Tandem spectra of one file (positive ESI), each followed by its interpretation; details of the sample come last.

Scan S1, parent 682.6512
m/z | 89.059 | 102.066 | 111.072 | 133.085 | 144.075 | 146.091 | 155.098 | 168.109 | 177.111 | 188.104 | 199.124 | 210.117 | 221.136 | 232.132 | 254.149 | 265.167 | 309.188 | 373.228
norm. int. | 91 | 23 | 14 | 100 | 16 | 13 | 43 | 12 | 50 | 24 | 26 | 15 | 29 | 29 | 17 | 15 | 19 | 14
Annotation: Low-mass fragments fit 89.059 C4H9O2+. Often a marker: 89.059 (polyethylene glycol unit); isomers are possible. Observed at 248 s.

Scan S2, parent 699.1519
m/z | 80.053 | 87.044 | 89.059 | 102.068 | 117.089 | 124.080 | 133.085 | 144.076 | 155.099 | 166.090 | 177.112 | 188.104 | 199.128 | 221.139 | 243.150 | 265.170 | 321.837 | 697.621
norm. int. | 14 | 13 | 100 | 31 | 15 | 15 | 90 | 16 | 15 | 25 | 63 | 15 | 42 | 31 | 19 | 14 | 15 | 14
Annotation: Low-mass fragments fit 144.076 C5H10N3O2+, 89.059 C4H9O2+, 87.044 C4H7O2+. Often a marker: 89.059 (polyethylene glycol unit); isomers are possible. Observed at 248 s.

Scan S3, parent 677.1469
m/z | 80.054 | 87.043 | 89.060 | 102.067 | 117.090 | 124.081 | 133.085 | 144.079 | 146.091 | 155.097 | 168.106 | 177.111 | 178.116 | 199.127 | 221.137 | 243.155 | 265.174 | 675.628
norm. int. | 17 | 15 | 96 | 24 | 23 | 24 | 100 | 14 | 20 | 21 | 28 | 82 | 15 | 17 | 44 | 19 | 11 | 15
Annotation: Low-mass fragments fit 146.091 C5H12N3O2+, 89.060 C4H9O2+, 87.043 C4H7O2+. Often a marker: 89.060 (polyethylene glycol unit); isomers are possible. Observed at 247 s.

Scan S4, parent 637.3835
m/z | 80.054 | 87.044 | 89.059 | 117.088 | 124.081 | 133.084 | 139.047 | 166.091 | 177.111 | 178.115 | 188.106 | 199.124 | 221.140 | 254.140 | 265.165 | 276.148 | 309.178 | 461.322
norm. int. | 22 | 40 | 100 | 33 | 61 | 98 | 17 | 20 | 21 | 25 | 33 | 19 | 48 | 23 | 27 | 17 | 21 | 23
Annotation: Best ion formula, uncertain: C31H57O13+. This scan alone may not settle the call. Some main peaks are unassigned, so the spectrum may be mixed. Observed at 246 s.

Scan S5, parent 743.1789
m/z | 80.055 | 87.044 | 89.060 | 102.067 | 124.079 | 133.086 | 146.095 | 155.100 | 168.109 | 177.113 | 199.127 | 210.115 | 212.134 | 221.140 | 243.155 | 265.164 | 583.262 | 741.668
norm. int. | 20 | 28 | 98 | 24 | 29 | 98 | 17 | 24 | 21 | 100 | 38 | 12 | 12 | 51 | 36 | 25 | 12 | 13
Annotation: Low-mass fragments fit 89.060 C4H9O2+, 87.044 C4H7O2+. Often a marker: 89.060 (polyethylene glycol unit); isomers are possible. Observed at 251 s.

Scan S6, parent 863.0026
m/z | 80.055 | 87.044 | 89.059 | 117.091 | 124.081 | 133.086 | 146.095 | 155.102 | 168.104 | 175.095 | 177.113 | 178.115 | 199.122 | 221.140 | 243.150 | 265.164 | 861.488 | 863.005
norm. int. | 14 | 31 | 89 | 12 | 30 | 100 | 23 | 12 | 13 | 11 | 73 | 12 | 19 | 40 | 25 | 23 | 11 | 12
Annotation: Low-mass fragments fit 89.059 C4H9O2+, 87.044 C4H7O2+. Often a marker: 89.059 (polyethylene glycol unit); isomers are possible. Observed at 257 s.

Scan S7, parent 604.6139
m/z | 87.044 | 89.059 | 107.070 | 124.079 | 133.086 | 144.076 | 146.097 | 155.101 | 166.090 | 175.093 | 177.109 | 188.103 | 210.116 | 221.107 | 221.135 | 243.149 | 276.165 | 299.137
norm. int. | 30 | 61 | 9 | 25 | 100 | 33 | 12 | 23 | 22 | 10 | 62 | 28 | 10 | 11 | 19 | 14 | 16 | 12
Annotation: Low-mass fragments fit 146.097 C10H12N+, 144.076 C5H10N3O2+, 107.070 C4H11O3+, 89.059 C4H9O2+, 87.044 C4H7O2+. Often a marker: 89.059 (polyethylene glycol unit); isomers are possible. Observed at 243 s.

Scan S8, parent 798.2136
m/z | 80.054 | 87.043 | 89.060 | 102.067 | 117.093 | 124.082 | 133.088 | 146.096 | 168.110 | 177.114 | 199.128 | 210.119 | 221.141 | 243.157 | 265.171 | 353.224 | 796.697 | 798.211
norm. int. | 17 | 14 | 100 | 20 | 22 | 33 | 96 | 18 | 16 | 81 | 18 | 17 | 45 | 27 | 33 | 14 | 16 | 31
label | - | C4H7O2+ | C4H9O2+ | - | - | - | - | C10H12N+ | - | - | - | - | - | C11H24NaO4+ | - | - | - | precursor
Annotation: Best ion formula, uncertain: C32H41NNaO21+. Another ion of the same compound would help confirm this. Estimated probability 0.62. Observed at 254 s.

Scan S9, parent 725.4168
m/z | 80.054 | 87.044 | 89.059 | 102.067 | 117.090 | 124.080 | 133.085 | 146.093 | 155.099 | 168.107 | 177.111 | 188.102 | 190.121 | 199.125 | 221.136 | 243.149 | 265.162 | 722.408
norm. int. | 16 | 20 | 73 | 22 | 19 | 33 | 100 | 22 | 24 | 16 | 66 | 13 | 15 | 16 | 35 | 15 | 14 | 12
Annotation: Low-mass fragments fit 89.059 C4H9O2+, 87.044 C4H7O2+. Often a marker: 89.059 (polyethylene glycol unit); isomers are possible. Observed at 259 s.

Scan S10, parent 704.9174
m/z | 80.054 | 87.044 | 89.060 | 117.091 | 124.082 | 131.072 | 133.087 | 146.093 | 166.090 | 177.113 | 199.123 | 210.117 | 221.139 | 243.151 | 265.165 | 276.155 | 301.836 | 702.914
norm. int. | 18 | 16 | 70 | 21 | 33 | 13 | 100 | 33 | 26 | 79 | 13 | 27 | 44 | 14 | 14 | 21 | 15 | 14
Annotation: Low-mass fragments fit 89.060 C4H9O2+, 87.044 C4H7O2+. Often a marker: 89.060 (polyethylene glycol unit); isomers are possible. Observed at 249 s.

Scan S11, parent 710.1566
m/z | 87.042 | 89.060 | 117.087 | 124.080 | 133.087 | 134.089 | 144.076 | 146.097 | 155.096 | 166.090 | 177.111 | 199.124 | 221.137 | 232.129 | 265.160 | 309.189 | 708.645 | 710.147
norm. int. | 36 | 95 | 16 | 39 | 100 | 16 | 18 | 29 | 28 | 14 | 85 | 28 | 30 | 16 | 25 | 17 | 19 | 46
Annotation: Low-mass fragments fit 146.097 C10H12N+, 144.076 C5H10N3O2+, 89.060 C4H9O2+. Often a marker: 89.060 (polyethylene glycol unit); isomers are possible. Observed at 249 s.

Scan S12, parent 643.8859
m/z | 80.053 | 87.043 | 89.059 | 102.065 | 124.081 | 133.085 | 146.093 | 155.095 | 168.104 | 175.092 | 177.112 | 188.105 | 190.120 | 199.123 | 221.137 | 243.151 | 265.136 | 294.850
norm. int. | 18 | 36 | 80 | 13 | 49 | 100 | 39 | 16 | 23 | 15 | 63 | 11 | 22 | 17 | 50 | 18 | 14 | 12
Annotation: Low-mass fragments fit 102.065 C3H8N3O+, 89.059 C4H9O2+, 87.043 C4H7O2+. Often a marker: 89.059 (polyethylene glycol unit); isomers are possible. Observed at 246 s.

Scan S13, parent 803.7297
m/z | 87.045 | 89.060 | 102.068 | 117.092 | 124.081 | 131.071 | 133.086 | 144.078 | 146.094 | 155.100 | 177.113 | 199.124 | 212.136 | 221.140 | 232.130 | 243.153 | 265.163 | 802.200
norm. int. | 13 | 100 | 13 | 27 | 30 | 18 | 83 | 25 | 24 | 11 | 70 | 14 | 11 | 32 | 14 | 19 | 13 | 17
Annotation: Low-mass fragments fit 117.092 C6H13O2+, 89.060 C4H9O2+, 87.045 C4H7O2+. Often a marker: 89.060 (polyethylene glycol unit); isomers are possible. Observed at 255 s.

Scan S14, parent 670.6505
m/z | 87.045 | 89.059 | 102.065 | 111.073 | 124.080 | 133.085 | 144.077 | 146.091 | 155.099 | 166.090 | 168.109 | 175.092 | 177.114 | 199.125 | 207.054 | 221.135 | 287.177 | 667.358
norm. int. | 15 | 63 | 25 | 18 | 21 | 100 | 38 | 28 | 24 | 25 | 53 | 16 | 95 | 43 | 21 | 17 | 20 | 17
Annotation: Low-mass fragments fit 89.059 C4H9O2+, 87.045 C4H7O2+. Often a marker: 89.059 (polyethylene glycol unit); isomers are possible. Observed at 248 s.

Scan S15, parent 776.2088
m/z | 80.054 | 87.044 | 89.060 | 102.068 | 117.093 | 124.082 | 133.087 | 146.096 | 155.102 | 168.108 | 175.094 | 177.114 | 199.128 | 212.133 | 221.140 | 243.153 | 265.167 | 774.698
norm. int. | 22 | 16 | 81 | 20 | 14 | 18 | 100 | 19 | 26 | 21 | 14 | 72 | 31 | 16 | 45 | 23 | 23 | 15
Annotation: Low-mass fragments fit 89.060 C4H9O2+, 87.044 C4H7O2+. Often a marker: 89.060 (polyethylene glycol unit); isomers are possible. Observed at 253 s.

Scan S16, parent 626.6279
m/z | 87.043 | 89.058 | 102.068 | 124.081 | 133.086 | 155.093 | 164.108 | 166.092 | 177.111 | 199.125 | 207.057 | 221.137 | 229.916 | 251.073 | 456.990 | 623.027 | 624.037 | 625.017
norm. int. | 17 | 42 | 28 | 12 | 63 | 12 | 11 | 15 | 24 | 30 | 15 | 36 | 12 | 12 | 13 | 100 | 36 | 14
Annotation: Low-mass fragments fit 164.108 C10H14NO+, 87.043 C4H7O2+. Observed at 245 s.

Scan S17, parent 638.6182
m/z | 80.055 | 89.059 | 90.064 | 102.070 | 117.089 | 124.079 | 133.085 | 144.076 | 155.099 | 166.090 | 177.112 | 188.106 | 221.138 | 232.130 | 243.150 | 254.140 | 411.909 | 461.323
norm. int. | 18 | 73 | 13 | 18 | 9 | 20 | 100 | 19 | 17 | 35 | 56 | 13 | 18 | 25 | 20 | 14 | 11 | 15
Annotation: Low-mass fragments fit 144.076 C5H10N3O2+, 89.059 C4H9O2+. Often a marker: 89.059 (polyethylene glycol unit); isomers are possible. Observed at 245 s.

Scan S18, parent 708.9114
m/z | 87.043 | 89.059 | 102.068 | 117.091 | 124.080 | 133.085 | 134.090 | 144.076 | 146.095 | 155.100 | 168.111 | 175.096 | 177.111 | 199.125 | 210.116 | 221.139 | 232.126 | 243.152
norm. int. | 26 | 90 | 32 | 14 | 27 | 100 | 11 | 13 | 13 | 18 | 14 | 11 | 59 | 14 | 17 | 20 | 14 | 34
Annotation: Low-mass fragments fit 144.076 C5H10N3O2+, 89.059 C4H9O2+, 87.043 C4H7O2+. Often a marker: 89.059 (polyethylene glycol unit); isomers are possible. Observed at 249 s.

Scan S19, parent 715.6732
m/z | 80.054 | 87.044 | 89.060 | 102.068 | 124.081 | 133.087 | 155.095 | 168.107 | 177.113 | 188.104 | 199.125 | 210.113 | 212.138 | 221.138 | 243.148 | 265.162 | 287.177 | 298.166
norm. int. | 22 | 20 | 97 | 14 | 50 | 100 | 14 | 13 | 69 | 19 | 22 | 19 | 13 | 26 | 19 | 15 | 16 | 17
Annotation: Low-mass fragments fit 89.060 C4H9O2+, 87.044 C4H7O2+. Often a marker: 89.060 (polyethylene glycol unit); isomers are possible. Observed at 250 s.

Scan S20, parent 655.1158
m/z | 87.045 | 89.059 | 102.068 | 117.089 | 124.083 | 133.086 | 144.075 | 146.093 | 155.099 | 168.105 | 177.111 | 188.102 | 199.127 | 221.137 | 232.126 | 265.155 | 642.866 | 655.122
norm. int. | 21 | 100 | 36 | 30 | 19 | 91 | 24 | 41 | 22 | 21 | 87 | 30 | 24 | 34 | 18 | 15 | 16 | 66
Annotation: Low-mass fragments fit 89.059 C4H9O2+, 87.045 C4H7O2+. Often a marker: 89.059 (polyethylene glycol unit); isomers are possible. Observed at 246 s.

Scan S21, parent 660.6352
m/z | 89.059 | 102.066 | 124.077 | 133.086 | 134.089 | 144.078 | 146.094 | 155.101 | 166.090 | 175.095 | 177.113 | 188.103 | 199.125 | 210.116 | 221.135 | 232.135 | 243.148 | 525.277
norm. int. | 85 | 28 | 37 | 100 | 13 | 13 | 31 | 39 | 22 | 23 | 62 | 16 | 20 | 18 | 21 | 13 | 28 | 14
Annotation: Low-mass fragments fit 102.066 C3H8N3O+, 89.059 C4H9O2+. Often a marker: 89.059 (polyethylene glycol unit); isomers are possible. Observed at 246 s.

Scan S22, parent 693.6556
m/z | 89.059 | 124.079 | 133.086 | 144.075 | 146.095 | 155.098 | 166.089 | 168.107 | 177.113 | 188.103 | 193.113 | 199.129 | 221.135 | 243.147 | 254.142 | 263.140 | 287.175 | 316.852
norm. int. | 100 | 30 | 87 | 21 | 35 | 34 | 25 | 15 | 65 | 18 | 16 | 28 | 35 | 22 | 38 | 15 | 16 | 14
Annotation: Low-mass fragments fit 89.059 C4H9O2+. Often a marker: 89.059 (polyethylene glycol unit); isomers are possible. Observed at 248 s.

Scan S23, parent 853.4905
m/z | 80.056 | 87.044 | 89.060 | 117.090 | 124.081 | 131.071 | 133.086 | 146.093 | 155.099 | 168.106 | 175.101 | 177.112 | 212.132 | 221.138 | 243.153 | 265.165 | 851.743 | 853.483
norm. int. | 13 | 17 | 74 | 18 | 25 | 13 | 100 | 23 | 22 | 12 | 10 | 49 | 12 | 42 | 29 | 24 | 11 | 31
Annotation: Low-mass fragments fit 89.060 C4H9O2+, 87.044 C4H7O2+. Often a marker: 89.060 (polyethylene glycol unit); isomers are possible. Observed at 256 s.

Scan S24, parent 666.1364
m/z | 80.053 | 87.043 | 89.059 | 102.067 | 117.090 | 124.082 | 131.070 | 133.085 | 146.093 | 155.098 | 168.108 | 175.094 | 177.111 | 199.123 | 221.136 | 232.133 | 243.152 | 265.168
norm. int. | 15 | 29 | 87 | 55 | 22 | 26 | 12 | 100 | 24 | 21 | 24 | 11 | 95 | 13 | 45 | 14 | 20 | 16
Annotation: Low-mass fragments fit 89.059 C4H9O2+, 87.043 C4H7O2+. Often a marker: 89.059 (polyethylene glycol unit); isomers are possible. Observed at 247 s.

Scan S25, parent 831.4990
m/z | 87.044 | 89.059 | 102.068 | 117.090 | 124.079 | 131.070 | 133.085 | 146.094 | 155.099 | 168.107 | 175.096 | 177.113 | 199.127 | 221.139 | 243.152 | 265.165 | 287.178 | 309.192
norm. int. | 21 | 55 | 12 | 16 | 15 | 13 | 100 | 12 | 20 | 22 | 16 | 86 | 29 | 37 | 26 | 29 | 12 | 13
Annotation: Low-mass fragments fit 89.059 C4H9O2+, 87.044 C4H7O2+. Often a marker: 89.059 (polyethylene glycol unit); isomers are possible. Observed at 256 s.

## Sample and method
Organism: Homo sapiens
Mass spectrometer: impact
This injection: method: C18 reverse phase, ESI positive, Maxis Impact HD; clinical group: healthy; material: feces; extract: ethanol-water (9:1); time: day 2
Project: Malawi Legume Study
